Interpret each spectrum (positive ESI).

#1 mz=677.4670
383.1402/32
439.2030/124 [C26H32O4P+]
509.2809/193 [C31H42O4P+]
565.3434/999 [C35H50O4P+]
621.4059/254 [C39H58O4P+ (loss of C4H8)]
Identity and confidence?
Tentative composition C43H66O4P+. Estimated probability 0.52. Eluted at 3674 s.

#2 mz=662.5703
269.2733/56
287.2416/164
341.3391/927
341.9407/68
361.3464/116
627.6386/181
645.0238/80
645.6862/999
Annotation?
Ion formula C41H76NO5+; adduct and structure open. A better scan would help confirm this. Much of the strong signal is not assigned to this ion. Eluted at 3677 s.

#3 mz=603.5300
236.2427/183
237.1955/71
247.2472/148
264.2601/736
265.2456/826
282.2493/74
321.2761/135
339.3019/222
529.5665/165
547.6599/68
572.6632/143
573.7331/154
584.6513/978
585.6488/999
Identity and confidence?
Tentative composition C39H71O4+. A better scan would help confirm this. Much of the strong signal is not assigned to this ion. Eluted at 3678 s.

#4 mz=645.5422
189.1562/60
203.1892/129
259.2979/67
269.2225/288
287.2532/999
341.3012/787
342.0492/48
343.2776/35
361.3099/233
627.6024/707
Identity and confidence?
Ion formula C41H73O5+; adduct and structure open. A better scan would help confirm this. Much of the strong signal is not assigned to this ion. Eluted at 3680 s.

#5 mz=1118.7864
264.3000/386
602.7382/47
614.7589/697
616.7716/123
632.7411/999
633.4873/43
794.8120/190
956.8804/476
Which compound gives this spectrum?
Ion formula C60H112NO17+; adduct and structure open. A better scan would help confirm this. Much of the strong signal is not assigned to this ion. Eluted at 3681 s.

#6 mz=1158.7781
996.7298/103 [C54H103NNaO13+]
997.7322/20
1158.7816/999 [precursor]
Annotation?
[M+Na]+ of C60H113NO18; a weak lead is CCCCCCCCCCCCCC=CC(O)C(COC1OC(CO)C(O)C(OC2OC(CO)C(O)C(O)C2O)C1OC1OC(CO)C(O)C(O)C1O)NC(=O)CCCCCCCCCCCCCCCCCCCCCCC or something close to it. Estimated probability 0.52. Eluted at 3681 s.
Possible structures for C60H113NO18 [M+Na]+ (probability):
CCCCCCCCCCCCCC=CC(O)C(COC1OC(CO)C(O)C(OC2OC(CO)C(O)C(O)C2O)C1OC1OC(CO)C(O)C(O)C1O)NC(=O)CCCCCCCCCCCCCCCCCCCCCCC: 0.28
CCCCCCCCCCCCCC=CC(O)C(COC1OC(COC2OC(CO)C(OC3OC(CO)C(O)C(O)C3O)C(O)C2O)C(O)C(O)C1O)NC(=O)CCCCCCCCCCCCCCCCCCCCCCC: 0.09
CCCCCCCCCCCCCC=CC(O)C(COC1OC(CO)C(OC2OC(CO)C(OC3OC(CO)C(O)C(O)C3O)C(O)C2O)C(O)C1O)NC(=O)CCCCCCCCCCCCCCCCCCCCCCC: 0.07
iGb3Cer d18:1/24:0, CCCCCCCCCCCCCC=CC(O)C(COC1OC(CO)C(OC2OC(CO)C(O)C(OC3OC(CO)C(O)C(O)C3O)C2O)C(O)C1O)NC(=O)CCCCCCCCCCCCCCCCCCCCCCC: 0.05
none of these: 0.51

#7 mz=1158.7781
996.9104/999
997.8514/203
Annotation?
Tentative composition C60H113NNaO18+. A better scan would help confirm this. Eluted at 3682 s.

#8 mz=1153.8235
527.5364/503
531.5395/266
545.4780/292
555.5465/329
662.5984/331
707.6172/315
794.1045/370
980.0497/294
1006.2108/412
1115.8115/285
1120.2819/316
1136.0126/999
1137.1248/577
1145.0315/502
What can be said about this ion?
Tentative composition C60H117N2O18+. Another ion of the same compound would help confirm this. Much of the strong signal is not assigned to this ion. Eluted at 3682 s.

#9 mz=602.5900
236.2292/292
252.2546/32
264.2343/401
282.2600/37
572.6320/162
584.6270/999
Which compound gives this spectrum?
Reads as inorganic or metal-containing ion. A better scan would help confirm this. Estimated probability 0.63. Eluted at 3685 s.

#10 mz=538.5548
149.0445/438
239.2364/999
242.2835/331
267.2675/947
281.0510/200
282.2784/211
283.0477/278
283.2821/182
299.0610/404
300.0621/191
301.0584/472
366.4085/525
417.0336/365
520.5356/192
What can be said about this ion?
No confident match or formula. Eluted at 3686 s.

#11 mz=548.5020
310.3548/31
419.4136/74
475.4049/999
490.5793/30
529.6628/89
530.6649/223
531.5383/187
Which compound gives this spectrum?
Tentative composition C35H66NO3+. A better scan would help confirm this. Eluted at 3702 s.

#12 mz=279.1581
149.0229/999 [C8H5O3+]
What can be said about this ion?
[M+H]+ of C16H22O4; a weak lead is Dibutyl phthalate, CCCCOC(=O)c1ccccc1C(=O)OCCCC or something close to it. Class: Benzene and substituted derivatives. Estimated probability 0.52. Eluted at 3703 s.
Possible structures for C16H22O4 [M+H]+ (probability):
Dibutyl phthalate, CCCCOC(=O)c1ccccc1C(=O)OCCCC: 0.52
Diisobutyl phthalate, CC(C)COC(=O)c1ccccc1C(=O)OCC(C)C: 0.07
MEHP, CCCCC(CC)COC(=O)c1ccccc1C(=O)O: 0.05
none of these: 0.36

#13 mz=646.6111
95.0853/999 [C7H11+]
97.1010/501 [C7H13+]
98.0962/343 [C6H12N+]
109.1009/743 [C8H13+]
121.1009/419 [C9H13+]
123.1164/557 [C9H15+]
135.1160/268 [C10H15+]
137.1320/261 [C10H17+]
138.1276/498 [C9H16N+]
264.2679/798 [C18H34N+]
265.2712/662
479.2333/300
528.5458/293
535.2929/557
What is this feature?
Probably Cer 42:3;O2, C42H79NO3, as [M+H]+. Estimated probability 0.79. Eluted at 3707 s.

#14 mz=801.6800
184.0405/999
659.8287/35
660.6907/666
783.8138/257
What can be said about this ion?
Tentative composition C46H94N2O6P+. A better scan would help confirm this. Eluted at 3712 s.

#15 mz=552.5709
95.0855/389 [C7H11+]
97.1011/169 [C7H13+]
109.1011/322 [C8H13+]
123.1167/218 [C9H15+]
239.2364/230 [C16H31O+]
253.2522/243 [C17H33O+]
267.2675/266 [C18H35O+]
268.2995/443 [C18H38N+]
286.3108/134 [C18H40NO+]
296.3306/999 [C20H42N+]
300.3260/144 [C19H42NO+]
452.4454/125 [C29H58NO2+]
534.5449/271
534.6100/336
Which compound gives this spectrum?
Tentative composition C36H74NO2+. A better scan would help confirm this. Estimated probability 0.73. Eluted at 3719 s.

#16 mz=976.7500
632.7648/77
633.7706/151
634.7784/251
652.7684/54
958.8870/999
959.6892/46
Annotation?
Tentative composition C54H104NO13+. What was isolated is the M+2 isotope of that ion. Eluted at 3724 s.

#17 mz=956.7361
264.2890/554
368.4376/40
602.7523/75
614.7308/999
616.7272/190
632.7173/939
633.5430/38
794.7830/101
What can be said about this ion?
Ion formula C54H102NO12+; adduct and structure open. A better scan would help confirm this. Eluted at 3726 s.

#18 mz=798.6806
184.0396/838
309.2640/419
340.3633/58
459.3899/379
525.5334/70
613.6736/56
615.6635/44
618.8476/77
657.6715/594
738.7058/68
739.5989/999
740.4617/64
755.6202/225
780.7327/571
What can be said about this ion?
Ion formula C47H92NO8+; adduct and structure open. A better scan would help confirm this. Eluted at 3727 s.

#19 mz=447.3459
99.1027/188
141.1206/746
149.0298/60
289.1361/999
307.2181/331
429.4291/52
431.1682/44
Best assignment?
Tentative composition C28H47O4+. A better scan would help confirm this. Much of the strong signal is not assigned to this ion. Eluted at 3731 s.

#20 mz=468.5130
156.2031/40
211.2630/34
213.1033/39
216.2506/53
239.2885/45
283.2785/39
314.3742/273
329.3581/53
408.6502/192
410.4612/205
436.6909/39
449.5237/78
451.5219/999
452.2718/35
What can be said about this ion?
Tentative composition C31H66NO+. A better scan would help confirm this. Eluted at 3736 s.

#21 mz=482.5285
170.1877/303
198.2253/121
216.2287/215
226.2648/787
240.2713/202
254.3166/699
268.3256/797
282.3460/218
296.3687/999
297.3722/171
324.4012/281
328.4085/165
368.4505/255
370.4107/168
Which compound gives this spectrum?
Tentative composition C32H68NO+. A better scan would help confirm this. Much of the strong signal is not assigned to this ion. Eluted at 3736 s.

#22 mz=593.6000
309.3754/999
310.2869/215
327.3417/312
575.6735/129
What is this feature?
Tentative composition C38H77N2O2+. A better scan would help confirm this. Much of the strong signal is not assigned to this ion. Eluted at 3739 s.

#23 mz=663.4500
439.2024/40 [C26H32O4P+]
495.2650/631 [C30H40O4P+]
551.3281/999 [C34H48O4P+]
607.3903/616 [C38H56O4P+ (loss of C4H8)]
663.4534/154 [precursor]
Annotation?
[M+H]+ of C42H63O4P; probably Tris(2,4-di-tert-butylphenyl)phosphate, CC(C)(C)c1ccc(OP(=O)(Oc2ccc(C(C)(C)C)cc2C(C)(C)C)Oc2ccc(C(C)(C)C)cc2C(C)(C)C)c(C(C)(C)C)c1 or a near isomer. Class: Organic phosphoric acids and derivatives. Estimated probability 0.75. Eluted at 3739 s.
Possible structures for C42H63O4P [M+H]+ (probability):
Tris(2,4-di-tert-butylphenyl)phosphate, CC(C)(C)c1ccc(OP(=O)(Oc2ccc(C(C)(C)C)cc2C(C)(C)C)Oc2ccc(C(C)(C)C)cc2C(C)(C)C)c(C(C)(C)C)c1: 0.40
tris(3,5-ditert-butylphenyl) phosphate, CC(C)(C)c1cc(OP(=O)(Oc2cc(C(C)(C)C)cc(C(C)(C)C)c2)Oc2cc(C(C)(C)C)cc(C(C)(C)C)c2)cc(C(C)(C)C)c1: 0.04
none of these: 0.56

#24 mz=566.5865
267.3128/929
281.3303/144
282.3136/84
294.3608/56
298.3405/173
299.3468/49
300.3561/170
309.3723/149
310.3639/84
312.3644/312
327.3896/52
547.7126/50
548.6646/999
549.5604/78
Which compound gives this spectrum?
Ion formula C37H76NO2+; adduct and structure open. A better scan would help confirm this. Much of the strong signal is not assigned to this ion. Eluted at 3740 s.

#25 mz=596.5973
238.2524/149 [C16H32N+]
256.2630/282 [C16H34NO+]
266.2838/66 [C18H36N+]
272.2945/35
274.2737/65 [C16H36NO2+]
284.2947/148 [C18H38NO+]
300.3258/68 [C19H42NO+]
311.3125/78
312.3220/85
328.3611/43
340.3570/147 [C22H46NO+]
560.5736/59 [C38H74NO+ (loss of 2 H2O)]
577.6116/52
578.5849/999 [C38H76NO2+ (loss of H2O)]
What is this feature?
Tentatively the lipid Cer 38:0;O2 (C38H77NO3, [M+H]+). Estimated probability 0.58. Eluted at 3742 s.

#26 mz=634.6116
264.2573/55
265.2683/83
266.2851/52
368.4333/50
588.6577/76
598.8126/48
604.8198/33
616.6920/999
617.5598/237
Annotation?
Reads as inorganic or metal-containing ion. Estimated probability 0.65. Eluted at 3746 s.

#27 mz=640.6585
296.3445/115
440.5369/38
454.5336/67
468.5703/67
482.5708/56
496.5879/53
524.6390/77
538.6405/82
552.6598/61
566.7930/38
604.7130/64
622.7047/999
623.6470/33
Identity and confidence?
Reads as inorganic or metal-containing ion. Estimated probability 0.65. Eluted at 3747 s.

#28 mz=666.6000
95.0854/84 [C7H11+]
252.2677/100 [C17H34N+]
264.2680/715 [C18H34N+]
265.2519/234 [C18H33O+]
282.2786/999 [C18H36NO+]
300.2892/966 [C18H38NO2+]
311.2932/106 [C20H39O2+]
318.2997/331 [C18H40NO3+]
352.3928/124 [C24H50N+]
353.3964/155
630.6167/275
647.7238/110
648.6273/854
666.6001/114 [precursor]
What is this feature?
Tentative composition C41H80NO5+. Estimated probability 0.66. Eluted at 3747 s.

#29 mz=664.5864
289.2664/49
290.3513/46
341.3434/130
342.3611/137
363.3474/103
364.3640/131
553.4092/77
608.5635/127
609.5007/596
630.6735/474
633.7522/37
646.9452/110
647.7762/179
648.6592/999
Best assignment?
Reads as inorganic or metal-containing ion. Estimated probability 0.65. Eluted at 3750 s.

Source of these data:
Species: Homo sapiens
Mass spectrometer: LTQ Orbitrap Velos
Preparation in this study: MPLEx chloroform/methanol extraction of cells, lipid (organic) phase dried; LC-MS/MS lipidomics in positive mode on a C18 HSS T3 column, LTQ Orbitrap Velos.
Time: 48 h
Treatment: icMERS-CoV infection
Method: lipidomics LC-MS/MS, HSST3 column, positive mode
Material: primary lung fibroblasts
Dataset: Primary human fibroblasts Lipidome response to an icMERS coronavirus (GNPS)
